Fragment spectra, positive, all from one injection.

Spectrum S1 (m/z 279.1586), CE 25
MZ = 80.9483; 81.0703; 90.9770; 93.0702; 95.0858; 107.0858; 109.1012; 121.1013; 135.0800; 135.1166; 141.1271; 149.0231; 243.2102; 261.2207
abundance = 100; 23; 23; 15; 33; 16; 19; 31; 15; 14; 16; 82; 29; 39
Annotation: Best ion formula, uncertain: C16H23O4+. (p = 0.80) The spectrum may be mixed. Eluted at 1425 s.
Annotated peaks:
- 149.0231 C8H5O3+
- 141.1271 C9H17O+
- 135.1166 C10H15+
- 135.0800 C9H11O+
- 121.1013 C9H13+
- 109.1012 C8H13+
- 107.0858 C8H11+
- 95.0858 C7H11+
- 93.0702 C7H9+
- 81.0703 C6H9+

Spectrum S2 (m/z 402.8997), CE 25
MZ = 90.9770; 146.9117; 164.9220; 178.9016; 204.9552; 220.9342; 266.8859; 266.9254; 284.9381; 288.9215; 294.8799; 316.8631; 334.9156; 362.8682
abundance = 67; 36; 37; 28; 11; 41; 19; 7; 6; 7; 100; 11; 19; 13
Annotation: Likely inorganic or metal-containing ion. (p = 0.80). Eluted at 1426 s.

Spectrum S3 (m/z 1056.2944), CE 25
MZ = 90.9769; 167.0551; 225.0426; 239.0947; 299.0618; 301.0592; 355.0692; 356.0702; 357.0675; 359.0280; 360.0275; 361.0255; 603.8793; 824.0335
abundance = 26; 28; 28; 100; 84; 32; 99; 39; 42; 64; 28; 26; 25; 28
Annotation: Likely siloxane background ion. (p = 0.95). Eluted at 1425 s.

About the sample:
Organism: Homo sapiens
Instrument: ABI Sciex 6600 TripleTOF
This injection: strain: PLC/PRF/5 (PLC) hepatocellular carcinoma cell line; material: Cultured cells; genotype: wild type; chromatography: HILIC; ACQUITY UPLC BEH Amide (100 x 2.1mm,1.7um)
Project: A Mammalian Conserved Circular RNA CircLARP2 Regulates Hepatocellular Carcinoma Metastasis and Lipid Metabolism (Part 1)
